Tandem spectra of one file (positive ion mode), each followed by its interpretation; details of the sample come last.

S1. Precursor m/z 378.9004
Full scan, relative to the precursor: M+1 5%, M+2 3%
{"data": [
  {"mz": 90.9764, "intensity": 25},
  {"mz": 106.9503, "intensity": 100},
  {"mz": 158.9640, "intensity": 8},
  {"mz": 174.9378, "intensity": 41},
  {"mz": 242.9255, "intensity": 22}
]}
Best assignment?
Reads as inorganic or metal-containing ion. RT = 1.0 min Energy setting: 35.

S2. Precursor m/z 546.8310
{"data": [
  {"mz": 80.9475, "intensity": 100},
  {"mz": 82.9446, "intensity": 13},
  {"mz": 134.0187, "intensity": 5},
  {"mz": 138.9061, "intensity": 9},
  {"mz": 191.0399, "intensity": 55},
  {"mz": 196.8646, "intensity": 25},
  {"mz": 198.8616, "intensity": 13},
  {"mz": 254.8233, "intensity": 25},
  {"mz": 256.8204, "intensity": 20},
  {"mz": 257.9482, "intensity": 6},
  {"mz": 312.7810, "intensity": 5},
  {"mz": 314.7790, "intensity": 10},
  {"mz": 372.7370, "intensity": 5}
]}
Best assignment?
Reads as inorganic or metal-containing ion. RT = 1.0 min Energy setting: 35.

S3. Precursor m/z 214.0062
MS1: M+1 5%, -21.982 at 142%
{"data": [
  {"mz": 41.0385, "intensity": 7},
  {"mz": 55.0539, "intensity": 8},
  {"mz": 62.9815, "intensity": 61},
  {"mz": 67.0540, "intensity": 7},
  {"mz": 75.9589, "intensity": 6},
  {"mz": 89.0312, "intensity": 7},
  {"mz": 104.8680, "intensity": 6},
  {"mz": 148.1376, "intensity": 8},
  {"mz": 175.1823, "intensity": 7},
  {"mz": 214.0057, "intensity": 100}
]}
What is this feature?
No confident formula. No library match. RT = 1.1 min Energy setting: 35.

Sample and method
Species: Homo sapiens
Mass spectrometer: Thermo Orbitrap Fusion Lumos Tribrid
Run details: treatment: CD19 CAR T cell therapy; time: day 28 after CAR T infusion; method: reversed-phase positive; clinical group: leukemia, long-term responder to CD19 CAR T therapy; material: bone marrow serum; outcome: Long-term responders
Project: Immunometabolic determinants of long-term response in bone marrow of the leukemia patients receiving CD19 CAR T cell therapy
